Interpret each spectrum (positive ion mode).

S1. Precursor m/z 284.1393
strong (>30%): 130.065 [C9H8N+]
medium (5-30%): 131.069 132.080 [C9H10N+] 222.014 284.139 [C16H18N3O2+ precursor]
[M+H]+ of C16H17N3O2; probably cyclo(L-Trp-L-Pro), O=C1NC(Cc2c[nH]c3ccccc23)C(=O)N2CCCC12 or a near isomer. Retention time: 300 s.
Candidates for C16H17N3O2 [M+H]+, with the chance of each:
- 0.79 cyclo(L-Trp-L-Pro), O=C1NC(Cc2c[nH]c3ccccc23)C(=O)N2CCCC12
- 0.21 other

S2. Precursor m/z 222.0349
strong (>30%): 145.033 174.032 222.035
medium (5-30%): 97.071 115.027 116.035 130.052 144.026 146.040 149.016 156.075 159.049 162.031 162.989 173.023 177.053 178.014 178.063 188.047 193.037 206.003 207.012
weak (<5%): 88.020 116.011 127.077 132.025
Mass differences fit H2S to 188.047, CH4S to 174.032. Retention time: 302 s.

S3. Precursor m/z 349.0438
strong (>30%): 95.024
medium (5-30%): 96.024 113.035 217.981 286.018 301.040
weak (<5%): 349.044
Mass differences fit CH4S to 301.040. Small ions: 95.024 C4H3N2O+. Retention time: 328 s.

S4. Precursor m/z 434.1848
strong (>30%): 232.100 [C10H18NO3S+] 248.096 [C11H14N5S+] 386.127 [C18H20N5O3S+ (C2H8O lost)] 434.185 [C20H28N5O4S+ precursor]
medium (5-30%): 181.087 233.103 354.138 355.146 358.132 [C17H20N5O2S+ (C3H8O2 lost)] 370.133 [C18H20N5O2S+ (C2H8O2 lost)] 382.131 [C19H20N5O2S+ (CH8O2 lost)] 387.132 400.143 [C19H22N5O3S+ (CH6O lost)] 416.174 [C20H26N5O3S+ (H2O lost)] 432.205
weak (<5%): 168.058 [C7H10N3S+] 185.083 211.087 249.102 372.147 [C18H22N5O2S+ (C2H6O2 lost)] 417.177
Ion formula probably C20H28N5O4S+. Another ion of the same compound would help confirm this. Retention time: 334 s.

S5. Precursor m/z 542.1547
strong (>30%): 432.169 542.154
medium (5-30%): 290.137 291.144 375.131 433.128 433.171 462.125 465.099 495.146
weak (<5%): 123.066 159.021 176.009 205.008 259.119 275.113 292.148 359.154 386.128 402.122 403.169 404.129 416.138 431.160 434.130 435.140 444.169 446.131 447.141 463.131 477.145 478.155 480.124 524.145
Tentative formulas, best first: C25H30NNaO9P+ (score 0.11, explains 100%). Retention time: 343 s.

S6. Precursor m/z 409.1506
strong (>30%): 409.151 [C21H21N4O5+ precursor]
medium (5-30%): 241.073 [C14H11NO3+•] 348.122 351.109 363.110 365.126 375.111 379.104 [C19H15N4O5+ (C2H6 lost)] 380.109 393.119 [C20H17N4O5+ (CH4 lost)] 394.123
weak (<5%): 178.062 204.065 [C11H10NO3+] 228.064 [C13H10NO3+] 242.077 319.119 347.115 349.125 376.114
Ion C21H21N4O5+, likely [M+H]+ of C21H20N4O5; structure open. This scan alone may not settle the call. Retention time: 351 s.

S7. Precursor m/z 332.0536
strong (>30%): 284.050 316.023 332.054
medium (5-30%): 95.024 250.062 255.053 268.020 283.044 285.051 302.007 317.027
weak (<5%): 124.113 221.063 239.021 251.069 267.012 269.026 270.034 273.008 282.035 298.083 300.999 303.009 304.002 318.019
Mass differences fit CH4S to 284.050. Small ions: 124.113 C8H14N+. Retention time: 360 s.

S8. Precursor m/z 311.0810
strong (>30%): 108.044 [C6H6NO+] 156.077 [C6H10N3O2+] 255.014 270.038 311.081 [C12H15N4O4S+ precursor]
medium (5-30%): 92.049 [C6H6N+] 154.061 [C6H8N3O2+] 156.011 [C6H6NO2S+] 157.078 159.048 188.047 [C6H10N3O2S+] 207.011 [C10H7O3S+] 208.019 [C10H8O3S+•] 222.035 223.042 239.992
weak (<5%): 173.057 245.103 [C12H13N4O2+ (H2O2S lost)]
Composition C12H15N4O4S+; not identified further. Retention time: 362 s.

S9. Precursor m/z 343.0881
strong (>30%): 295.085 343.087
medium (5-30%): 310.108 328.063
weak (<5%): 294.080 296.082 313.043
Mass differences fit CH4S to 295.085. Tentative formulas, best first: C21H15N2OS+ (score 0.18, explains 92%). Retention time: 374 s.

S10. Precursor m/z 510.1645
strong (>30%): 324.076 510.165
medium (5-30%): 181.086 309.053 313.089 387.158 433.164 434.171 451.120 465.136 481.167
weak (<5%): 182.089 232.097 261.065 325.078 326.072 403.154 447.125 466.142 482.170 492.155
Probably not a sample metabolite as such: calcium adduct ion, CaC17H34N4O9S+. Retention time: 407 s.

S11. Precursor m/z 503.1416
strong (>30%): 181.085 [C10H13O3+] 317.052 503.141 [C23H27N4O5S2+ precursor]
medium (5-30%): 254.041 [C10H12N3OS2+] 302.028 [C15H12NO2S2+] 307.068 [C13H15N4OS2+] 318.056 381.139 427.143 428.152 445.098 [C20H21N4O4S2+ (C3H6O lost)] 459.118 475.146 [C22H27N4O4S2+ (CO lost)] 476.148
weak (<5%): 182.088 232.096 [C13H14NO3+] 268.035 319.050 460.120 485.130 [C23H25N4O4S2+ (H2O lost)]
Ion C23H27N4O5S2+, likely [M+H]+ of C23H26N4O5S2; structure open. Retention time: 409 s.

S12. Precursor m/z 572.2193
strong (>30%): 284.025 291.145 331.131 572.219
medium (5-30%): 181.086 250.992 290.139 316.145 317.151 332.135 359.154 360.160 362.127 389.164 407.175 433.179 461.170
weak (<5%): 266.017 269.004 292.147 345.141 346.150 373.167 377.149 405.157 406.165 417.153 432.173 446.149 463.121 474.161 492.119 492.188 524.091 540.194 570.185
Unknown. Retention time: 412 s.

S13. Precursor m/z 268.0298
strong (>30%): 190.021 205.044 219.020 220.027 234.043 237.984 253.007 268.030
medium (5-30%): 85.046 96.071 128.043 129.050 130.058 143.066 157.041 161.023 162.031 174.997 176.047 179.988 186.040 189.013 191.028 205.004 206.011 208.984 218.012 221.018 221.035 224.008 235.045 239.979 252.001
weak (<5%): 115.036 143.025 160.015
Mass differences fit H2S to 234.043, CH4S to 220.027. Retention time: 413 s.

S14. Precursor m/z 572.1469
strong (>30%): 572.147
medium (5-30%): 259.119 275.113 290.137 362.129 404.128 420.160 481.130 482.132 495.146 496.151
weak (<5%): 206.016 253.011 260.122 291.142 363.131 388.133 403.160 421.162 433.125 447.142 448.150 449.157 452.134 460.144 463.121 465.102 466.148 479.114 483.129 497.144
Tentative formulas, best first: C28H25F3N3O5S+ (score 0.37, explains 100%). Retention time: 435 s.

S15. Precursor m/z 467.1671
strong (>30%): 245.078 [C12H14NaO4+]
medium (5-30%): 246.081 408.033
Ion formula probably C24H28NaO8+. Retention time: 470 s.

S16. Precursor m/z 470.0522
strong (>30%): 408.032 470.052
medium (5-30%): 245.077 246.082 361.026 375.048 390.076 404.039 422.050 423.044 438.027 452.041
Mass differences fit H2O to 452.041, CH4O to 438.027, CH4S to 422.050. Retention time: 471 s.

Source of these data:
Source: Burkholderia cenocepacia
Instrument: impact II
Run details: strain: J2315; genotype: wild type; medium: M9 minimal medium; extract: ethyl acetate; method: positive mode, impact II
Study: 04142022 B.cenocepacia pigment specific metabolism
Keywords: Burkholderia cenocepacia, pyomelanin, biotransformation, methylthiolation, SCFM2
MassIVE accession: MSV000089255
